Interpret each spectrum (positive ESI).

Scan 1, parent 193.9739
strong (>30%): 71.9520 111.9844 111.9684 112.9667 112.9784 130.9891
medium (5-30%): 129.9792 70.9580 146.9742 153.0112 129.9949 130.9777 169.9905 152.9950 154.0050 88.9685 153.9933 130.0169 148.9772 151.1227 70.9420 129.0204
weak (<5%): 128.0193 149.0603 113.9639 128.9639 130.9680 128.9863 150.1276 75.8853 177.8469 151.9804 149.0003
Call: Likely inorganic or metal-containing ion. Eluted at 438 s.

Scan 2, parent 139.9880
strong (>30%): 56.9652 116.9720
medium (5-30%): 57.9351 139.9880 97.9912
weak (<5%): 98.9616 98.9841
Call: Likely inorganic or metal-containing ion. Eluted at 438 s.

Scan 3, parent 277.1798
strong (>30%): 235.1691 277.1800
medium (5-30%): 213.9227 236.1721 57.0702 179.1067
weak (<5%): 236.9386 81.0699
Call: Losses from the precursor: C2H2O to 235.1691. Assigned ions: 235.1691 C15H23O2+, 57.0702 C4H9+. C17H25O3+; most likely C17H24O3 as [M+H]+. No structure assigned. Eluted at 439 s.
Structure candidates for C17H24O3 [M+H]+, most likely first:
- 21% (2,6-ditert-butyl-4-formylphenyl) acetate, CC(=O)Oc1c(C(C)(C)C)cc(C=O)cc1C(C)(C)C
- 5% (2,4-ditert-butyl-6-formylphenyl) acetate, CC(=O)Oc1c(C=O)cc(C(C)(C)C)cc1C(C)(C)C
- 3% (3,6-ditert-butyl-2-formylphenyl) acetate, CC(=O)Oc1c(C(C)(C)C)ccc(C(C)(C)C)c1C=O
- 3% CC(=O)OC=C1C=C(C(C)(C)C)C(=O)C(C(C)(C)C)=C1
- 68% other

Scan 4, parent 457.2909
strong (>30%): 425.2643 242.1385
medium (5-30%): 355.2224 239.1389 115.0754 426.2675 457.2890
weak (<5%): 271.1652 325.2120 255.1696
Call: Losses from the precursor: CH4O to 425.2643. Tentative composition C23H41N2O7+. Eluted at 440 s.

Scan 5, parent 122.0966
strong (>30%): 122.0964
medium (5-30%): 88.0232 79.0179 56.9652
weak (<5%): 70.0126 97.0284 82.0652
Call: Tentative composition C8H12N+. This spectrum alone may not be enough to confirm it. Eluted at 442 s.

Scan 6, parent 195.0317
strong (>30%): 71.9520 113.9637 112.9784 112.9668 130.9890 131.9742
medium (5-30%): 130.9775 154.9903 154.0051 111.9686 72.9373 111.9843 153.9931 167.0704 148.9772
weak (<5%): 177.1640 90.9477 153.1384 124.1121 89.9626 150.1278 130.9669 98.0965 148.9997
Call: Likely inorganic or metal-containing ion. Eluted at 444 s.

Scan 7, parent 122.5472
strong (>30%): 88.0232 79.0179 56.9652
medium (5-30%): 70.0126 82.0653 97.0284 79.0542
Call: Unassigned. Eluted at 446 s.

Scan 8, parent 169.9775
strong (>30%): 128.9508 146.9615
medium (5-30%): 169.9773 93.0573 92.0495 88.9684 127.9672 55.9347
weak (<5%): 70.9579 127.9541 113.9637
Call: Likely inorganic or metal-containing ion. Eluted at 448 s.

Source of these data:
Mass spectrometer: Q Exactive
Method: LC-MS/MS, Q Exactive, DDA
Run type: blank
Title: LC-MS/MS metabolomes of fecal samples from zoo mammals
